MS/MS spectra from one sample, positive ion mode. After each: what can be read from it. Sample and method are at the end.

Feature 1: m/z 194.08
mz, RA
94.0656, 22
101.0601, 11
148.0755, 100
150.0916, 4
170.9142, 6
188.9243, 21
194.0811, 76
Fragments with one fitting formula: 101.0601 C5H9O2+, 94.0656 C6H8N+. RT = 0.8 min

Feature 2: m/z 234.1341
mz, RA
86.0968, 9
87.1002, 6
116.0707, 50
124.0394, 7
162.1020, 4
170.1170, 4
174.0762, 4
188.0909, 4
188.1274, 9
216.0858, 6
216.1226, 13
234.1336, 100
Fragments with one fitting formula: 174.0762 C7H12NO4+, 162.1020 C9H12N3+, 116.0707 C5H10NO2+, 86.0968 C5H12N+. RT = 0.8 min

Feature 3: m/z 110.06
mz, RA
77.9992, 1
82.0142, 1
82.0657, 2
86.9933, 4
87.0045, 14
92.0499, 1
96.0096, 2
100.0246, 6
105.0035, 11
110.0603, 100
Fragments with one fitting formula: 92.0499 C6H6N+, 82.0657 C5H8N+. RT = 0.7 min

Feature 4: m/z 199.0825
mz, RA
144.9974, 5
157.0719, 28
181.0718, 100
Unknown. RT = 0.7 min

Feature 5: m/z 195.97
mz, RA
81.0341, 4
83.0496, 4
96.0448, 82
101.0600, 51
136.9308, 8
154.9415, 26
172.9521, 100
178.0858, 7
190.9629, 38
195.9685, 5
Unknown. RT = 0.6 min

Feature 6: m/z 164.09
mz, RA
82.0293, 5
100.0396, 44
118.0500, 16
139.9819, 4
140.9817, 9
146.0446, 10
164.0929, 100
Fragments with one fitting formula: 118.0500 C4H8NO3+. RT = 0.9 min

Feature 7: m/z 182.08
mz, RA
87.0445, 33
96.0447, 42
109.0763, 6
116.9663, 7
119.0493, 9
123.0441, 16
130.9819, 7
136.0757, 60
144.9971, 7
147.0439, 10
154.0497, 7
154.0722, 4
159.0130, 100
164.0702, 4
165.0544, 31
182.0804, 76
Fragments with one fitting formula: 154.0497 C7H8NO3+, 136.0757 C8H10NO+, 123.0441 C7H7O2+, 109.0763 C6H9N2+, 96.0447 C5H6NO+, 87.0445 C4H7O2+. RT = 0.7 min

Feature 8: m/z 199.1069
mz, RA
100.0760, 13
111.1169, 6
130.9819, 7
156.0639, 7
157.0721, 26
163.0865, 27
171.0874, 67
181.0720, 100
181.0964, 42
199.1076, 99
Fragments with one fitting formula: 171.0874 C6H11N4O2+, 100.0760 C5H10NO+. RT = 0.9 min

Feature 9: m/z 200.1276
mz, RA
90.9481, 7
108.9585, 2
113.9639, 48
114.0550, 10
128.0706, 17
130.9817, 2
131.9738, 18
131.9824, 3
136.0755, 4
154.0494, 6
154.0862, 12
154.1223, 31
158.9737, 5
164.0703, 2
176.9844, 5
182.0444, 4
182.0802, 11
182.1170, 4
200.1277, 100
Fragments with one fitting formula: 154.1223 C9H16NO+, 154.0862 C8H12NO2+, 128.0706 C6H10NO2+, 114.0550 C5H8NO2+. RT = 0.8 min

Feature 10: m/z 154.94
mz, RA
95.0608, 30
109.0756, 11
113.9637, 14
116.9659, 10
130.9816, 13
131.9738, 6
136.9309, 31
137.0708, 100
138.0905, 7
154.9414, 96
Unknown. RT = 0.7 min

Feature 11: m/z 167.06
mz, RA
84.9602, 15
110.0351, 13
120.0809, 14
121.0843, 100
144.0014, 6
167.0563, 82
No confident match or formula. RT = 1.0 min

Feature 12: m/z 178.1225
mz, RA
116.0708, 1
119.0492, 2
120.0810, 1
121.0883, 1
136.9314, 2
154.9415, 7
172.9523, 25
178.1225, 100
Fragments with one fitting formula: 120.0810 C8H10N+. RT = 1.0 min

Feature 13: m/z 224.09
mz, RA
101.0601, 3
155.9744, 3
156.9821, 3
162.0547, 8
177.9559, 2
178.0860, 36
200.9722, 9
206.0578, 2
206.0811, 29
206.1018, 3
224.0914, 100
Fragments with one fitting formula: 101.0601 C5H9O2+. RT = 0.8 min

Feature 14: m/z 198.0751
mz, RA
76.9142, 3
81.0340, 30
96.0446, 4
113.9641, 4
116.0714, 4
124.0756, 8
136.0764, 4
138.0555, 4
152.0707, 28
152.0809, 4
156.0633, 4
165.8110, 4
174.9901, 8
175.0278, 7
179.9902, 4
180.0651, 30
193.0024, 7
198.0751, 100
Fragments with one fitting formula: 152.0707 C8H10NO2+, 138.0555 C7H8NO2+, 124.0756 C7H10NO+, 96.0446 C5H6NO+, 81.0340 C5H5O+. RT = 0.9 min

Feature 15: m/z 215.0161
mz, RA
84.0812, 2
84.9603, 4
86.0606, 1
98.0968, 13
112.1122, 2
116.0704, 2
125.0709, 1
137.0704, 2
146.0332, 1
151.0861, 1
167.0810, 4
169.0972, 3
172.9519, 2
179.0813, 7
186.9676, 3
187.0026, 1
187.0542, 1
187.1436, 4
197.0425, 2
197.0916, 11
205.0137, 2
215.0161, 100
Unassigned. RT = 0.7 min

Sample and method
Sample origin: Homo sapiens
MS platform: Q Exactive
Material: feces
Method: Q Exactive
Study: AMG SeedGrant
